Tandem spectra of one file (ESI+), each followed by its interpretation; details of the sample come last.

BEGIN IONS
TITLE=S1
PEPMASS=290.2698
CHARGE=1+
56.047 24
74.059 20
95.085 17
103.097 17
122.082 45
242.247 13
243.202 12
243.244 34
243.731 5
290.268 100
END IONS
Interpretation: Low-mass fragments fit 74.059 C3H8NO+. Formula: undetermined. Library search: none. RT 23.3 min.

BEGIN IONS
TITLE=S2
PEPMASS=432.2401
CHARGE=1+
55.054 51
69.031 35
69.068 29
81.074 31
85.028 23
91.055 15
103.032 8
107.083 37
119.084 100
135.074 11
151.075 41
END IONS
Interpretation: Low-mass fragments fit 55.054 C4H7+. Formula: undetermined. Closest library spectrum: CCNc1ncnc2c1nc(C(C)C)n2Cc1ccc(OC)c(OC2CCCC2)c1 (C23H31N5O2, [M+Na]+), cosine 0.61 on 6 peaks; too weak to name it. RT 23.3 min.

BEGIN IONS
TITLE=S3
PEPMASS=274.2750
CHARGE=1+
57.071 15 C4H9+
71.082 4
88.077 10 C4H10NO+ (C12H26O lost)
102.092 12 C5H12NO+ (C11H24O lost)
106.088 35 C4H12NO2+ (C12H24 lost)
256.290 39
274.275 100 C16H36NO2+ precursor
END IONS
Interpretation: Ion formula C16H36NO2+; adduct and structure open. Estimated probability 1.00. RT 23.4 min.
Chance of each structure: 0.30 Palmitic acid, CCCCCCCCCCCCCCCC(=O)O as [M+NH4]+ | 0.12 Lauryldiethanolamine, CCCCCCCCCCCCN(CCO)CCO as [M+H]+ | 0.58 none of these

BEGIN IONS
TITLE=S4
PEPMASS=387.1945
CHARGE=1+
55.053 20 C4H7+
57.070 24 C4H9+
71.049 9 C4H7O+
83.050 24 C5H7O+
101.058 22 C5H9O2+
111.079 4 C7H11O+
121.061 6 C3H9N2O3+
147.121 4
175.017 100
181.024 7 C7H5N2O4+
231.085 5
275.069 34 C13H11N2O5+ (C8H16 lost)
331.137 23
END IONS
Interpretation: Best ion formula, uncertain: C21H27N2O5+. Estimated probability 0.75. RT 23.6 min.

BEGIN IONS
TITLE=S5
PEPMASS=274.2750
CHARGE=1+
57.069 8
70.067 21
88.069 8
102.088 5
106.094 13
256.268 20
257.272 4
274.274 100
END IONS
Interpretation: [M+H]+ of C16H35NO2; a weak lead is Lauryldiethanolamine, CCCCCCCCCCCCN(CCO)CCO or something close to it. RT 23.6 min.

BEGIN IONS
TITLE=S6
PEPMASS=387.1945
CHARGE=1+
53.039 8 C4H5+
57.073 8
71.047 15
83.048 7 C5H7O+
147.119 7
175.014 100
231.078 19 C12H11N2O3+ (C9H16O2 lost)
275.052 6
331.130 17 C17H19N2O5+ (C4H8 lost)
END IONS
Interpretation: Best ion formula, uncertain: C21H27N2O5+. Estimated probability 0.75. RT 23.8 min.

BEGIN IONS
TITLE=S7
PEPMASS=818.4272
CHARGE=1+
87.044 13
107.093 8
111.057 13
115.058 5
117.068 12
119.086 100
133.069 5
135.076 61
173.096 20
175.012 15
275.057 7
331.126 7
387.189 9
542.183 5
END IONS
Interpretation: Low-mass fragments fit 111.057 C5H7N2O+, 87.044 C4H7O2+. Formula: undetermined. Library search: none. RT 23.9 min.

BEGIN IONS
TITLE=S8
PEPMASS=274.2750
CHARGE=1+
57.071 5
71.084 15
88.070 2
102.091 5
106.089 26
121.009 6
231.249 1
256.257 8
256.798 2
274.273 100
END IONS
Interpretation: Ion formula C16H36NO2+; adduct and structure open. RT 24.3 min.

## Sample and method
Organism: Streptomyces sp.
Instrument: 6530A Q-TOF LC/MS
This injection: latitude and longitude as deposited: 26.59 N, 102.03 W; strain: CC228A
Dataset: Mexican Actinobacterial Isolates
